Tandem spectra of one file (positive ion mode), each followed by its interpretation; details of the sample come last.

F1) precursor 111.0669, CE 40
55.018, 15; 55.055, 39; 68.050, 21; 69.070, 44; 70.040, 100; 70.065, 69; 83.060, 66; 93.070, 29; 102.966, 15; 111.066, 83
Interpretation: Ion formula C4H7N4+; adduct and structure open. The spectrum may be mixed. RT 1413 s.

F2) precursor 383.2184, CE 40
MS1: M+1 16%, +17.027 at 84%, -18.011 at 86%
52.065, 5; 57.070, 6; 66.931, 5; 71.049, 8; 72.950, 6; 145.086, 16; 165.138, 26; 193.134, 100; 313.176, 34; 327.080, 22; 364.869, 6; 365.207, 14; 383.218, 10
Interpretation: Losses from the precursor: H2O to 365.207. By mass alone: 145.086 C7H13O3+, 71.049 C4H7O+, 57.070 C4H9+. RT 1427 s.

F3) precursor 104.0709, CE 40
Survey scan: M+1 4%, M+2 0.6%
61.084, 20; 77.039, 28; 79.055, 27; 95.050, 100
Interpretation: Best ion formula, uncertain: C4H10NO2+. Much of the strong signal is not assigned to this ion. RT 1425 s.

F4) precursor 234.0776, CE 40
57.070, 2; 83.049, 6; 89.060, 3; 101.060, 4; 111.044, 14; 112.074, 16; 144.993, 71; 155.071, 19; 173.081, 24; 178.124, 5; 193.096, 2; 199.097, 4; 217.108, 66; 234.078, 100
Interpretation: Ion C7H17NNaO4S+, likely [M+Na]+ of C7H17NO4S; structure open. The spectrum may be mixed. RT 1408 s.

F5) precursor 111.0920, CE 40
55.055, 15 <C4H7+ (loss of C2H4N2)>; 69.070, 12 <C5H9+ (loss of CH2N2)>; 70.040, 31; 70.065, 19 <C4H8N+ (loss of C2H3N)>; 83.061, 22 <C4H7N2+ (loss of C2H4)>; 88.005, 11; 111.092, 100 <C6H11N2+ precursor>
Interpretation: Ion formula C6H11N2+; adduct and structure open. The spectrum may be mixed. RT 1398 s.

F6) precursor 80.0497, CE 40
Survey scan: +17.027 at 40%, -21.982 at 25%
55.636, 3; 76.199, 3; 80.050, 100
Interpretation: Best ion formula, uncertain: C5H6N+. Possibly formed in the source. RT 1411 s.

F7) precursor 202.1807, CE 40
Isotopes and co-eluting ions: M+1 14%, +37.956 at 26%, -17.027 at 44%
57.070, 5 <C4H9+>; 62.060, 18 <C2H8NO+>; 83.880, 3; 85.065, 4 <C5H9O+>; 102.092, 56 <C5H12NO+>; 123.117, 5 <C9H15+ (loss of C2H9NO2)>; 167.106, 5; 184.097, 9; 202.181, 100 <C11H24NO2+ precursor>
Interpretation: [M+H]+ of C11H23NO2; a weak lead is 4-Hydroxy-1-(2-hydroxyethyl)-2,2,6,6-tetramethylpiperidine, CC1(C)CC(O)CC(C)(C)N1CCO or something close to it. RT 1404 s.
Possible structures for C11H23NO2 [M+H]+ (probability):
4-Hydroxy-1-(2-hydroxyethyl)-2,2,6,6-tetramethylpiperidine, CC1(C)CC(O)CC(C)(C)N1CCO: 39%
1-(2-hydroxyethyl)-2,2,5,6-tetramethylpiperidin-4-ol, CC1C(O)CC(C)(C)N(CCO)C1C: 4%
1-(2-hydroxyethyl)-2,2,5,5-tetramethylpiperidin-4-ol, CC1(C)CN(CCO)C(C)(C)CC1O: 4%
something else: 53%

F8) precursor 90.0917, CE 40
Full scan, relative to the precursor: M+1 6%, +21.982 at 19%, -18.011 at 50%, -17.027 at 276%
50.024, 4; 51.888, 4; 56.464, 5; 70.773, 5; 72.081, 100 <C4H10N+ (loss of H2O)>; 90.092, 62 <C4H12NO+ precursor>
Interpretation: Likely Dimethylethanolamine, CN(C)CCO (C4H11NO, [M+H]+). A better scan would help confirm this. RT 1411 s.
Possible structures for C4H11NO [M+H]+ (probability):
Dimethylethanolamine, CN(C)CCO: 72%
something else: 28%

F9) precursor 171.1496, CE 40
108.081, 8 <C7H10N+ (loss of C2H9NO)>; 114.092, 6 <C6H12NO+ (loss of C3H7N)>; 125.108, 100 <C7H13N2+ (loss of C2H6O)>; 126.091, 8 <C7H12NO+ (loss of C2H7N)>; 142.087, 8; 153.103, 3; 154.087, 9
Interpretation: Ion C9H19N2O+, likely [M+H]+ of C9H18N2O; structure open. The spectrum may be mixed. RT 1428 s.

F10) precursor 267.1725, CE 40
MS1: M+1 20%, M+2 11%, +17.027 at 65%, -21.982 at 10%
98.985, 100 <H4O4P+>; 112.076, 5; 155.047, 10 <C4H12O4P+>
Interpretation: Likely Tributyl phosphate, CCCCOP(=O)(OCCCC)OCCCC (C12H27O4P, [M+H]+). RT 1415 s.
Possible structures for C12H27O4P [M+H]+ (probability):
Tributyl phosphate, CCCCOP(=O)(OCCCC)OCCCC: 90%
something else: 10%

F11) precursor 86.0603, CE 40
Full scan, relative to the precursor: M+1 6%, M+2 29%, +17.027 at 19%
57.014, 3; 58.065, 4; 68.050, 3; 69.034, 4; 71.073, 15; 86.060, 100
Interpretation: Ion C4H8NO+, likely [M+H]+ of C4H7NO; structure open. RT 1407 s.

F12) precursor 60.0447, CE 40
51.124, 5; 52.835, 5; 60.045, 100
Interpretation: Ion formula C2H6NO+; adduct and structure open. Possibly formed in the source. The spectrum may be mixed. RT 1411 s.

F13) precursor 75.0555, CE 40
53.788, 6; 55.799, 7; 58.029, 100 <C2H4NO+ (loss of NH3)>; 60.458, 6; 64.647, 7; 75.056, 70 <C2H7N2O+ precursor>
Interpretation: Ion C2H7N2O+, likely [M+H]+ of C2H6N2O; structure open. A better scan would help confirm this. RT 1404 s.
Possible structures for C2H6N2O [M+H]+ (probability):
Acethydrazide, CC(=O)NN: 14%
Glycinamide, NCC(N)=O: 5%
Methylurea, CNC(N)=O: 4%
something else: 77%

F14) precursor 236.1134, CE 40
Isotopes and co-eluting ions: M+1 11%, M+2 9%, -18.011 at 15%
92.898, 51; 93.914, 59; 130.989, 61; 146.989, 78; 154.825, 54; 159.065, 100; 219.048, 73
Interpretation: [M+NH4]+ of C9H14O6; best candidate, uncertain: triacetin, CC(=O)OCC(COC(C)=O)OC(C)=O. RT 1416 s.

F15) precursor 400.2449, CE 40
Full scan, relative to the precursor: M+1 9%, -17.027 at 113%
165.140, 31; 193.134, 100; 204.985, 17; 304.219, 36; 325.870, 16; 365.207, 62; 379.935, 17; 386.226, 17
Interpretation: Best ion formula, uncertain: C19H34N3O6+. RT 1401 s.

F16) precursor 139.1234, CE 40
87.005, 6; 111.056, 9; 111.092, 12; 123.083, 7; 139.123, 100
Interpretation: Ion formula C8H15N2+; adduct and structure open. The spectrum may be mixed. RT 1431 s.

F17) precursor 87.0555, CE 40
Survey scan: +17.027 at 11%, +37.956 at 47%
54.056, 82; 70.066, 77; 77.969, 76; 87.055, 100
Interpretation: Best ion formula, uncertain: C3H7N2O+. RT 1411 s.

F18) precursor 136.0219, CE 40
94.025, 1; 109.011, 6 <C6H5S+ (loss of HCN)>; 136.022, 100 <C7H6NS+ precursor>
Interpretation: Ion formula C7H6NS+; adduct and structure open. A better scan would help confirm this. The spectrum may be mixed. RT 1409 s.

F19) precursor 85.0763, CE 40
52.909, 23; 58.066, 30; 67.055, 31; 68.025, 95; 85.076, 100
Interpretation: Best ion formula, uncertain: C4H9N2+. The spectrum may be mixed. RT 1418 s.

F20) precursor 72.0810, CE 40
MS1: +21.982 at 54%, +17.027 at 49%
51.015, 2; 55.055, 17 <C4H7+ (loss of NH3)>; 57.058, 8; 72.081, 100 <C4H10N+ precursor>
Interpretation: Ion C4H10N+, likely [M+H]+ of C4H9N; structure open. RT 1397 s.
Possible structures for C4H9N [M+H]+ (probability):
Pyrrolidine, C1CCNC1: 15%
methanidyl(prop-2-enyl)azanium, C=CC[NH2+][CH2-]: 3%
something else: 82%

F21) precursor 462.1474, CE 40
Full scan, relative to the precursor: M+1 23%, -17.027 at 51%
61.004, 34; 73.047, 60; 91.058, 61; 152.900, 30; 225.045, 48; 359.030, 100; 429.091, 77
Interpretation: Likely siloxane background ion. RT 1438 s.

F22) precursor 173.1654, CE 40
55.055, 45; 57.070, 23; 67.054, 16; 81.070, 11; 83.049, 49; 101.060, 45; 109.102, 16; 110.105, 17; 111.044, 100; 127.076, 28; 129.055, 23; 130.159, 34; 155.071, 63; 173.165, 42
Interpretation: Ion C9H21N2O+, likely [M+H]+ of C9H20N2O; structure open. The spectrum may be mixed. RT 1413 s.

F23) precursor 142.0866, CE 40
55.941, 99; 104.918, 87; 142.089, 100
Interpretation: Best ion formula, uncertain: C7H12NO2+. This ion alone may not settle the call. The spectrum may be mixed. RT 1427 s.

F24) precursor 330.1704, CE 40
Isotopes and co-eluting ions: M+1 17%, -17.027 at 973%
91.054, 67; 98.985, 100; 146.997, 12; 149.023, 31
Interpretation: Best ion formula, uncertain: C19H24NO4+. Much of the strong signal is not assigned to this ion. RT 1414 s.

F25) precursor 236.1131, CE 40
57.071, 37 <C4H9+>; 146.989, 50; 159.066, 100 <C7H11O4+ (loss of C2H7NO2)>; 231.283, 34
Interpretation: Best ion formula, uncertain: C9H18NO6+. RT 1441 s.
Possible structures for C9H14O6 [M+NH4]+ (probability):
triacetin, CC(=O)OCC(COC(C)=O)OC(C)=O: 39%
something else: 61%

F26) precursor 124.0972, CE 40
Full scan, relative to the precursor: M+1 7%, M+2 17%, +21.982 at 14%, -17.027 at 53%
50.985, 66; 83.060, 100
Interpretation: Best ion formula, uncertain: C4H14NO3+. This ion alone may not settle the call. RT 1440 s.

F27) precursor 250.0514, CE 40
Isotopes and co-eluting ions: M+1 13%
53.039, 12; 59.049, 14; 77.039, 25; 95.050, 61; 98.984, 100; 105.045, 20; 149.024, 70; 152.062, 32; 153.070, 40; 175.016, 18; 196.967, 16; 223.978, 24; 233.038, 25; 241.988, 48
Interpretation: By mass alone: 95.050 C6H7O+, 59.049 C3H7O+, 53.039 C4H5+. RT 1393 s.

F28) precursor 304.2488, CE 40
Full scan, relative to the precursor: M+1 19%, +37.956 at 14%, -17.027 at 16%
55.055, 7 <C4H7+>; 58.066, 5; 69.070, 62 <C5H9+>; 91.055, 26 <C7H7+>; 92.942, 5; 105.073, 4; 111.117, 100 <C8H15+>; 132.111, 5; 199.171, 29 <C12H23O2+>; 212.239, 7; 239.237, 6; 265.977, 6
Interpretation: Likely 2,2,4-Trimethyl-1,3-pentadienol diisobutyrate, CC(C)C(=O)OCC(C)(C)C(OC(=O)C(C)C)C(C)C (C16H30O4, [M+NH4]+). RT 1402 s.
Possible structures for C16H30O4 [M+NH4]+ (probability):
2,2,4-Trimethyl-1,3-pentadienol diisobutyrate, CC(C)C(=O)OCC(C)(C)C(OC(=O)C(C)C)C(C)C: 82%
something else: 18%

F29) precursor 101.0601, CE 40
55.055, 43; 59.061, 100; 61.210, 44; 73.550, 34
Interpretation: Ion C5H9O2+, likely [M+H]+ of C5H8O2; structure open. Much of the strong signal is not assigned to this ion. The spectrum may be mixed. RT 1400 s.

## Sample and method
MS platform: Thermo Q Exactive HF-X Orbitrap
Sample metadata: run type: pooled QC; method: positive ion data-dependent MS/MS; chromatography: HILIC; SeQuant ZIC- pHILIC (150 x 2.1mm,5um); material: Blood (serum)
Dataset: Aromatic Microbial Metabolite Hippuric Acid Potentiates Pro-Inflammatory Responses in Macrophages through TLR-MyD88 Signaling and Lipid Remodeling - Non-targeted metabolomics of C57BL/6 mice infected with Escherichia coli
